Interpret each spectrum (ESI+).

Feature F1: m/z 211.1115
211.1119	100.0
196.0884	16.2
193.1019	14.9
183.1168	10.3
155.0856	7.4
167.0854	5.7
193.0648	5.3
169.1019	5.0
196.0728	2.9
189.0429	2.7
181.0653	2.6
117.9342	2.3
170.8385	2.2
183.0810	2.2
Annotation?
C15H15O+; most likely C15H14O as [M+H]+. No structure assigned. tR 4.4 min.
Assigned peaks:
155.0856 C12H11+ loss of C3H4O
167.0854 C13H11+ loss of C2H4O
169.1019 C13H13+ loss of C2H2O
181.0653 C13H9O+ loss of C2H6
183.0810 C13H11O+ loss of C2H4
183.1168 C14H15+ loss of CO
193.1019 C15H13+ loss of H2O
196.0884 C14H12O+•
211.1119 C15H15O+ (precursor)

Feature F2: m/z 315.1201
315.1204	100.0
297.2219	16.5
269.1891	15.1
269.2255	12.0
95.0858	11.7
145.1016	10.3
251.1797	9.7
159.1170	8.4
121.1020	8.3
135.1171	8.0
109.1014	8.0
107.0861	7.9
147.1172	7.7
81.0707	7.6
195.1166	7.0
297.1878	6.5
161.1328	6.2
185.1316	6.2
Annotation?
Ion formula probably C16H20NaO5+. Another ion of the same compound would help confirm this. tR 4.4 min.
Assigned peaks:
81.0707 C6H9+
95.0858 C7H11+
107.0861 C8H11+
109.1014 C8H13+
121.1020 C9H13+
135.1171 C10H15+
145.1016 C11H13+
147.1172 C11H15+
159.1170 C12H15+
161.1328 C12H17+
195.1166 C15H15+
315.1204 C16H20NaO5+ (precursor)

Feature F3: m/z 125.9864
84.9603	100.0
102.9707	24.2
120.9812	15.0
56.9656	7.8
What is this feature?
Likely calcium adduct ion: CaC3H4NO2+. tR 4.5 min.

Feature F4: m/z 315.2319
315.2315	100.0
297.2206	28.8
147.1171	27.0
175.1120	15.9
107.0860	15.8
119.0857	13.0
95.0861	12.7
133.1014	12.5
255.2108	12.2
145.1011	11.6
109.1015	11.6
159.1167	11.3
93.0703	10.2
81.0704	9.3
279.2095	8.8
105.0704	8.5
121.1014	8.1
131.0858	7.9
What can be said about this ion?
Composition C21H31O2+; not identified further. Class: Steroids and steroid derivatives. tR 4.5 min.
Assigned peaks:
81.0704 C6H9+
93.0703 C7H9+
95.0861 C7H11+
105.0704 C8H9+
107.0860 C8H11+
109.1015 C8H13+
119.0857 C9H11+
121.1014 C9H13+
131.0858 C10H11+
133.1014 C10H13+
145.1011 C11H13+
147.1171 C11H15+
159.1167 C12H15+
175.1120 C12H15O+
255.2108 C19H27+ loss of C2H4O2
315.2315 C21H31O2+ (precursor)
Chance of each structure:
Alfaxalone, CC(=O)C1CCC2C3CCC4CC(O)CCC4(C)C3C(=O)CC12C as [M+H-H2O]+: 30%
16-Dehydropregnenolone, CC(=O)C1=CCC2C3CC=C4CC(O)CCC4(C)C3CCC12C as [M+H]+: 11%
21-Hydroxypregnenolone, CC12CCC(O)CC1=CCC1C2CCC2(C)C(C(=O)CO)CCC12 as [M+H-H2O]+: 10%
CC12CC(=O)C3C(CCC4CC(O)CCC43C)C1CCC2=CCO as [M+H-H2O]+: 6%
3alpha,20alpha,21-Trihydroxy-5beta-pregnane-11-one, CC12CC(=O)C3C(CCC4CC(O)CCC43C)C1CCC2C(O)CO as [M+H-2H2O]+: 6%
none of these: 37%

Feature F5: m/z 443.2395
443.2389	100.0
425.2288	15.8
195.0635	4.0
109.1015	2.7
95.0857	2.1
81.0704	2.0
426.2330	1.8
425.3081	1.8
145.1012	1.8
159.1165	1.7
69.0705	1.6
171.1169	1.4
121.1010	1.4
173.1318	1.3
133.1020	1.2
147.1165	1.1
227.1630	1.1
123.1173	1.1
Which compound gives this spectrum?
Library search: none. No formula scored well. Fragments with one fitting formula: 171.1169 C13H15+, 145.1012 C11H13+, 133.1020 C10H13+, 123.1173 C9H15+, 121.1010 C9H13+, 109.1015 C8H13+, 95.0857 C7H11+, 81.0704 C6H9+, 69.0705 C5H9+. tR 4.5 min.

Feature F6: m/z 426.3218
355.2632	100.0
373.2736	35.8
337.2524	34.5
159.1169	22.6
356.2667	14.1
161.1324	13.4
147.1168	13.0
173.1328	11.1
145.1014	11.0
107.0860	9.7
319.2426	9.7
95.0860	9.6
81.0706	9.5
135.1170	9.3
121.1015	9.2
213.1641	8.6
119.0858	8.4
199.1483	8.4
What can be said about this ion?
[M+NH4]+ of C24H40O5, probably Muricholic acid, CC(CCC(=O)O)C1CCC2C3C(O)C(O)C4CC(O)CCC4(C)C3CCC12C. Class: Steroids and steroid derivatives. tR 4.5 min.
Assigned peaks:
81.0706 C6H9+
95.0860 C7H11+
107.0860 C8H11+
119.0858 C9H11+
121.1015 C9H13+
135.1170 C10H15+
145.1014 C11H13+
147.1168 C11H15+
159.1169 C12H15+
161.1324 C12H17+
173.1328 C13H17+
199.1483 C15H19+
213.1641 C16H21+
337.2524 C24H33O+ loss of H11NO4
355.2632 C24H35O2+ loss of H9NO3
373.2736 C24H37O3+ loss of 2 H2O + NH3
Chance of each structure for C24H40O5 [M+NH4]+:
Muricholic acid, CC(CCC(=O)O)C1CCC2C3C(O)C(O)C4CC(O)CCC4(C)C3CCC12C: 73%
CC(CCC(=O)O)C1CCC2C3C(O)CC4CC(O)CCC4(C)C3C(O)CC12C: 5%
none of these: 22%

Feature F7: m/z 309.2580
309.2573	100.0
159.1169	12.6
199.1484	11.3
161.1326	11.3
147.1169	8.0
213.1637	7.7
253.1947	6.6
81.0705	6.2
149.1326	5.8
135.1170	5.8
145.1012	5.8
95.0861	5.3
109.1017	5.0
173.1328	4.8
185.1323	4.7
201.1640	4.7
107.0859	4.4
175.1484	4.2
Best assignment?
Ion formula probably C23H33+. The call may need more than this one scan. tR 4.5 min.
Assigned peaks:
81.0705 C6H9+
95.0861 C7H11+
107.0859 C8H11+
109.1017 C8H13+
135.1170 C10H15+
145.1012 C11H13+
147.1169 C11H15+
149.1326 C11H17+
159.1169 C12H15+
161.1326 C12H17+
173.1328 C13H17+
175.1484 C13H19+
185.1323 C14H17+
199.1484 C15H19+
201.1640 C15H21+
213.1637 C16H21+ loss of C7H12
253.1947 C19H25+ loss of C4H8
309.2573 C23H33+ (precursor)

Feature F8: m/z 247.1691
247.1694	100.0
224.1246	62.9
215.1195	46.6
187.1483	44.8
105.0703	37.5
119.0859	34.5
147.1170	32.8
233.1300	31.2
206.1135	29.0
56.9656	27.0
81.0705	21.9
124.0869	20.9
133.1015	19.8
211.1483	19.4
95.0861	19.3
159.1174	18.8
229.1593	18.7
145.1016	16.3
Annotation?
Composition C16H23O2+; not identified further. tR 4.5 min.
Assigned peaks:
81.0705 C6H9+
95.0861 C7H11+
105.0703 C8H9+
119.0859 C9H11+
133.1015 C10H13+
145.1016 C11H13+
147.1170 C11H15+
159.1174 C12H15+ loss of C4H8O2
187.1483 C14H19+ loss of C2H4O2
211.1483 C16H19+ loss of 2 H2O
229.1593 C16H21O+ loss of H2O
247.1694 C16H23O2+ (precursor)

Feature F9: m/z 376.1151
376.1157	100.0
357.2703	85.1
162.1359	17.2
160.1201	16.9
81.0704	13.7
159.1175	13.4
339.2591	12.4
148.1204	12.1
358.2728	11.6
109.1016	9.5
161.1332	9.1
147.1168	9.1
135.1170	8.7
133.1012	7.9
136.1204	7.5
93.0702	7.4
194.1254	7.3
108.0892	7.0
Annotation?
Composition C20H19NNaO5+; not identified further. Another ion of the same compound would help confirm this. Much of the strong signal is not assigned to this ion. tR 4.6 min.

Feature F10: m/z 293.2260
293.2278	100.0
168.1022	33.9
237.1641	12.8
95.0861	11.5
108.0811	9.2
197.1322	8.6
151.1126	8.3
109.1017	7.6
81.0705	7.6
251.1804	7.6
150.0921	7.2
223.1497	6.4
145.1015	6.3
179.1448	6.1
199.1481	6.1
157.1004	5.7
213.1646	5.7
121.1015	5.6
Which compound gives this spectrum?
Ion formula probably C22H29+. Another ion of the same compound would help confirm this. tR 4.6 min.
Assigned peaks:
81.0705 C6H9+
95.0861 C7H11+
109.1017 C8H13+
121.1015 C9H13+
145.1015 C11H13+
197.1322 C15H17+ loss of C7H12
199.1481 C15H19+ loss of C7H10
213.1646 C16H21+ loss of C6H8
223.1497 C17H19+ loss of C5H10
237.1641 C18H21+ loss of C4H8
251.1804 C19H23+ loss of C3H6
293.2278 C22H29+ (precursor)

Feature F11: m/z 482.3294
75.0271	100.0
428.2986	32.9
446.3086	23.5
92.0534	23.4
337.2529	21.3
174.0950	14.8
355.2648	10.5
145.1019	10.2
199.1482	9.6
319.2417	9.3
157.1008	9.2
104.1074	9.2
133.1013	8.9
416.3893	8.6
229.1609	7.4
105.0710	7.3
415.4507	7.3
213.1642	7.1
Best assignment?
[M+H]+ of C27H47NO4S; best candidate, uncertain: CSCCNC(=O)CCC(C)C1CCC2C3C(O)C(O)C4CC(O)CCC4(C)C3CCC12C. Class: Steroids and steroid derivatives. tR 4.6 min.
Assigned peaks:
75.0271 C3H7S+
92.0534 C3H10NS+
104.1074 C5H14NO+
105.0710 C8H9+
133.1013 C10H13+
145.1019 C11H13+
157.1008 C12H13+
174.0950 C8H16NOS+
199.1482 C15H19+
213.1642 C16H21+
319.2417 C24H31+
337.2529 C24H33O+
355.2648 C24H35O2+
428.2986 C27H42NOS+ loss of 3 H2O
446.3086 C27H44NO2S+ loss of 2 H2O
Chance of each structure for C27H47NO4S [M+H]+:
CSCCNC(=O)CCC(C)C1CCC2C3C(O)C(O)C4CC(O)CCC4(C)C3CCC12C: 53%
CSCCNC(=O)CCC(C)C1CCC2C3C(O)CC4CC(O)CCC4(C)C3CC(O)C12C: 17%
none of these: 30%

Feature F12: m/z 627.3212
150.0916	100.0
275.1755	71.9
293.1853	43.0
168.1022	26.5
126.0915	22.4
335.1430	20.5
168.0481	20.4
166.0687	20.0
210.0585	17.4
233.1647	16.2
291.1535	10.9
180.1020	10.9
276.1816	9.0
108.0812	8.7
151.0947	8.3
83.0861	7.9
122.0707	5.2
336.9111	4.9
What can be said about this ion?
Ion formula probably C33H47N4O6S+. tR 4.6 min.
Assigned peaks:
83.0861 C6H11+
108.0812 C7H10N+
122.0707 C6H8N3+
126.0915 C7H12NO+
150.0916 C9H12NO+
166.0687 C9H12NS+
168.0481 C8H10NOS+
168.1022 C9H14NO2+
180.1020 C10H14NO2+
210.0585 C10H12NO2S+
233.1647 C14H21N2O+
275.1755 C16H23N2O2+
291.1535 C16H23N2OS+

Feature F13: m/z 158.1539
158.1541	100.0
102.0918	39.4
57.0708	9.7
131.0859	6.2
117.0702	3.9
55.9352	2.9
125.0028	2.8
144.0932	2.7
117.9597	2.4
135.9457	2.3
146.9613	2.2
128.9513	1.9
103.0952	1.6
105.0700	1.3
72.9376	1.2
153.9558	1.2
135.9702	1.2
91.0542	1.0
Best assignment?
C9H20NO+; most likely C9H19NO as [M+H]+. No structure assigned. A better scan would help confirm this. tR 4.6 min.
Assigned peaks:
57.0708 C4H9+
102.0918 C5H12NO+ loss of C4H8
158.1541 C9H20NO+ (precursor)

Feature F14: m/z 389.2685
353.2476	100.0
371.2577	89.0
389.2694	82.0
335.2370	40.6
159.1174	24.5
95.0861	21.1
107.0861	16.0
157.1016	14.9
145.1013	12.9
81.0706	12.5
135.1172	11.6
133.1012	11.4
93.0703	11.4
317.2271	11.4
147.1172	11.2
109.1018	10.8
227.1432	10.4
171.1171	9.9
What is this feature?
Likely CC(CCC(=O)O)C1CCC2C3C(O)C(O)C4CC(O)CCC4(C)C3CC(O)C12C or a close isomer (C24H40O6, [M+H-2H2O]+). Class: Steroids and steroid derivatives. tR 4.6 min.
Assigned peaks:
81.0706 C6H9+
93.0703 C7H9+
95.0861 C7H11+
107.0861 C8H11+
109.1018 C8H13+
133.1012 C10H13+
135.1172 C10H15+
145.1013 C11H13+
147.1172 C11H15+
157.1016 C12H13+
159.1174 C12H15+
171.1171 C13H15+
227.1432 C16H19O+
317.2271 C24H29+ loss of H8O4
335.2370 C24H31O+ loss of 3 H2O
353.2476 C24H33O2+ loss of 2 H2O
371.2577 C24H35O3+ loss of H2O
389.2694 C24H37O4+ (precursor)
Chance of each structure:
3beta,7alpha,12alpha-Trihydroxychol-5-en-24-oic Acid, CC(CCC(=O)O)C1CCC2C3C(O)C=C4CC(O)CCC4(C)C3CC(O)C12C as [M+H-H2O]+: 11%
CC(CCC(=O)O)C1CCC2C3C(O)C(O)C4CC(O)CCC4(C)C3CC(O)C12C as [M+H-2H2O]+: 5%
CC(CCC(=O)O)C1CCC2C3C(=O)C(O)C4CC(O)CCC4(C)C3CCC12C as [M+H-H2O]+: 4%
none of these: 80%

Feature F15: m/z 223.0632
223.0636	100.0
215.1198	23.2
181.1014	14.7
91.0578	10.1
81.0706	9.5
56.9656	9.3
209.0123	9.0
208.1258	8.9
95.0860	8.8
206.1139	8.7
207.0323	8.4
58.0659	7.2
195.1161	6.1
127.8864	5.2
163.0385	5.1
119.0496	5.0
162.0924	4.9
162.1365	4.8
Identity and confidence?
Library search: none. No formula scored well. Fragments with one fitting formula: 95.0860 C7H11+, 81.0706 C6H9+, 58.0659 C3H8N+. tR 4.7 min.

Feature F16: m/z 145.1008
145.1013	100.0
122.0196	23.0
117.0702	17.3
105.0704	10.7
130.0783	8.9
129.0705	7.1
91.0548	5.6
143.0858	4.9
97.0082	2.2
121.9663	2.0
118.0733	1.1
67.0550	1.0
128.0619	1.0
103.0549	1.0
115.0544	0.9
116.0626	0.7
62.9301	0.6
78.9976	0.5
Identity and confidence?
Composition C11H13+; not identified further. tR 4.7 min.
Assigned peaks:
67.0550 C5H7+ loss of C6H6
91.0548 C7H7+ loss of C4H6
103.0549 C8H7+ loss of C3H6
105.0704 C8H9+ loss of C3H4
115.0544 C9H7+ loss of C2H6
117.0702 C9H9+ loss of C2H4
129.0705 C10H9+ loss of CH4
130.0783 C10H10+•
145.1013 C11H13+ (precursor)
Chance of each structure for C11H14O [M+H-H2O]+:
4-methyl-1,2,3,4-tetrahydronaphthalen-1-ol, CC1CCC(O)c2ccccc21: 4%
1-methyl-3,4-dihydro-2H-naphthalen-1-ol, CC1(O)CCCc2ccccc21: 4%
2,2-dimethyl-1,3-dihydroinden-1-ol, CC1(C)Cc2ccccc2C1O: 3%
none of these: 89%

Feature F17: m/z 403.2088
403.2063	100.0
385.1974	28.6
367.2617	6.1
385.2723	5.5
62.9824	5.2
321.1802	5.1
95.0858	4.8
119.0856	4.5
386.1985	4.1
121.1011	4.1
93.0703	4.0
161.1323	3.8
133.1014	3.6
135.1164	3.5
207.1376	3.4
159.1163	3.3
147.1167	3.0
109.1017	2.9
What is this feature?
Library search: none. Candidate ion formulas, none certain: C18H31N2O8+ (62% of fragment height). Fragments with one fitting formula: 161.1323 C12H17+, 147.1167 C11H15+, 133.1014 C10H13+, 121.1011 C9H13+, 119.0856 C9H11+, 109.1017 C8H13+, 95.0858 C7H11+, 93.0703 C7H9+. tR 4.7 min.

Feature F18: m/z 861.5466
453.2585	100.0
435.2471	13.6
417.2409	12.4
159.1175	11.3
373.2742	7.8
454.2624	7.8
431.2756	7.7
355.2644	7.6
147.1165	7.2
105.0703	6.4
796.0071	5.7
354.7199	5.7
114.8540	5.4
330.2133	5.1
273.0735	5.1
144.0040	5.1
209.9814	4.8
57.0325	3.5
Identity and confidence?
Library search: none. No formula scored well. Fragments with one fitting formula: 159.1175 C12H15+, 105.0703 C8H9+. tR 4.7 min.

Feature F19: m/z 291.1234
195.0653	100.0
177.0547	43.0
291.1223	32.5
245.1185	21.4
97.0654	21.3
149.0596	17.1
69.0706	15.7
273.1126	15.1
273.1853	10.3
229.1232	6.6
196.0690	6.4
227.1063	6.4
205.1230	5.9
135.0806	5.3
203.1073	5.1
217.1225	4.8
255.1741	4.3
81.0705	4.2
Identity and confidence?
C16H19O5+; most likely C16H18O5 as [M+H]+. No structure assigned. tR 4.7 min.
Assigned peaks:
69.0706 C5H9+
81.0705 C6H9+
97.0654 C6H9O+
135.0806 C9H11O+
149.0596 C9H9O2+
177.0547 C10H9O3+
195.0653 C10H11O4+ loss of C6H8O
203.1073 C13H15O2+ loss of C3H4O3
205.1230 C13H17O2+ loss of C3H2O3
217.1225 C14H17O2+ loss of C2H2O3
227.1063 C15H15O2+ loss of CH2O2 + H2O
229.1232 C15H17O2+ loss of CH2O3
245.1185 C15H17O3+ loss of CH2O2
273.1126 C16H17O4+ loss of H2O
291.1223 C16H19O5+ (precursor)

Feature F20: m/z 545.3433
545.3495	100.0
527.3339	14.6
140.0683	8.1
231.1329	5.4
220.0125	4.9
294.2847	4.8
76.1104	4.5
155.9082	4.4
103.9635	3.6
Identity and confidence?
Ion formula probably C30H50NaO7+. A better scan would help confirm this. tR 4.7 min.

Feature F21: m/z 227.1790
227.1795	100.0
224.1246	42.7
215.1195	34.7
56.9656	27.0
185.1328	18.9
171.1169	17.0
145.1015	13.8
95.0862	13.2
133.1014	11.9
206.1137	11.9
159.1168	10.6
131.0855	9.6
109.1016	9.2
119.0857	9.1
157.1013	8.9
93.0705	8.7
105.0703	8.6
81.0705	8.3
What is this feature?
Ion formula probably C17H23+. tR 4.7 min.
Assigned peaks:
81.0705 C6H9+
93.0705 C7H9+
95.0862 C7H11+
105.0703 C8H9+
109.1016 C8H13+
119.0857 C9H11+
131.0855 C10H11+ loss of C7H12
133.1014 C10H13+ loss of C7H10
145.1015 C11H13+ loss of C6H10
157.1013 C12H13+ loss of C5H10
159.1168 C12H15+ loss of C5H8
171.1169 C13H15+ loss of C4H8
185.1328 C14H17+ loss of C3H6
227.1795 C17H23+ (precursor)

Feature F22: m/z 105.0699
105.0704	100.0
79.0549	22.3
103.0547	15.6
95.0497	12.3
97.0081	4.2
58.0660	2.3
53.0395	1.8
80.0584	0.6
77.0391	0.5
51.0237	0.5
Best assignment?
Composition C8H9+; not identified further. tR 4.7 min.

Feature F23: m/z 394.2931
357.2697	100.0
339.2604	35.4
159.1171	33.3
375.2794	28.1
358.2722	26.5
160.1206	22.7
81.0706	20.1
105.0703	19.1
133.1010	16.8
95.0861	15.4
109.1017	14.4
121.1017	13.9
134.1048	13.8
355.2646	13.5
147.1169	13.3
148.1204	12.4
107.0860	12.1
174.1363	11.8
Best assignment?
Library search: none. No formula scored well. Fragments with one fitting formula: 159.1171 C12H15+, 147.1169 C11H15+, 133.1010 C10H13+, 121.1017 C9H13+, 109.1017 C8H13+, 107.0860 C8H11+, 105.0703 C8H9+, 95.0861 C7H11+, 81.0706 C6H9+. tR 4.7 min.

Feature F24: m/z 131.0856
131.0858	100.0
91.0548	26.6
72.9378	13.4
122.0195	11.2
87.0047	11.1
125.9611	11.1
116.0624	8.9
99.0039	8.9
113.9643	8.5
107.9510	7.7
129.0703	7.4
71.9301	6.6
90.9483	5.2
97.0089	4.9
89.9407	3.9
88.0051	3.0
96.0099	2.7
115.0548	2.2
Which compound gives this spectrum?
Composition C10H11+; not identified further. A better scan would help confirm this. tR 4.8 min.

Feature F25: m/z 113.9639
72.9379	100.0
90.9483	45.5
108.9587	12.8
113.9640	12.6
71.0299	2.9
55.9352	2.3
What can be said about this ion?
Likely iron adduct ion: FeC2H4NO+. tR 4.8 min.

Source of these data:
Organism: Rattus norvegicus
MS platform: Q Exactive
Strain: Sprague Dawley
Sleep: sleep deprivation
Method: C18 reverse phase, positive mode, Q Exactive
Extract: methanol-water methanol-water (1:1)
Time: time point 4
Treatment: control diet
Latitude and longitude as deposited: 42.06 N, 87.67 W
Material: feces
Study: ONR Primary - Stool and Plasma
MassIVE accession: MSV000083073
